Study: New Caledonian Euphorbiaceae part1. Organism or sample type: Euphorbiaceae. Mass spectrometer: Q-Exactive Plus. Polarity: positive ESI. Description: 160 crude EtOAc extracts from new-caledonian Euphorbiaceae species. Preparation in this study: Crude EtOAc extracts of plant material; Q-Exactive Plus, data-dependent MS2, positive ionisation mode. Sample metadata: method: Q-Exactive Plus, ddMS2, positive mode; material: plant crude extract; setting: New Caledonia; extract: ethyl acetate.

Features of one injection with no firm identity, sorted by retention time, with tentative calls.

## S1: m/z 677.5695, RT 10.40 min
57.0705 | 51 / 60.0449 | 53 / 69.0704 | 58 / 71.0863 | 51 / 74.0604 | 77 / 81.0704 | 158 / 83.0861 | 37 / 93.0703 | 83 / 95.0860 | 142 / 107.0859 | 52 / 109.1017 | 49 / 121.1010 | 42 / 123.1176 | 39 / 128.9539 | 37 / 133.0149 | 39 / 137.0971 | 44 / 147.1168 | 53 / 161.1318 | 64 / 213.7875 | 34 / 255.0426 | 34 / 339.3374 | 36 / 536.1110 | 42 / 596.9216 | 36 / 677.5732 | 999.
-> Low-mass fragments fit 137.0971 C9H13O+, 109.1017 C8H13+, 107.0859 C8H11+, 95.0860 C7H11+, 93.0703 C7H9+, 83.0861 C6H11+, 81.0704 C6H9+, 74.0604 C3H8NO+, 71.0863 C5H11+, 69.0704 C5H9+, 60.0449 C2H6NO+, 57.0705 C4H9+. Formula: undetermined. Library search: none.

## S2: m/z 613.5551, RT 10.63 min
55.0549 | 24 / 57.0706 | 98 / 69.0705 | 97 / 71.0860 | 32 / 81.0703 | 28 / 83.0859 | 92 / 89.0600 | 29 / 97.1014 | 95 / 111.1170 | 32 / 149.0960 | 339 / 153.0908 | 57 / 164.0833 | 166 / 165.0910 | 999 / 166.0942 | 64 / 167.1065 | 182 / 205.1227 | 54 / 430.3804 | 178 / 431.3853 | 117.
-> Low-mass fragments fit 97.1014 C7H13+, 83.0859 C6H11+, 69.0705 C5H9+, 57.0706 C4H9+. Formula: undetermined. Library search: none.

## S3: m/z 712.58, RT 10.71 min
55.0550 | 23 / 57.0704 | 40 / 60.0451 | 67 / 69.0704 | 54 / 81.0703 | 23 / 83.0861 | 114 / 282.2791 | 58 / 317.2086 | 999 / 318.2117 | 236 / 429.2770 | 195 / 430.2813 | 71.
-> Low-mass fragments fit 83.0861 C6H11+, 69.0704 C5H9+, 60.0451 C2H6NO+. Formula: undetermined. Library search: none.
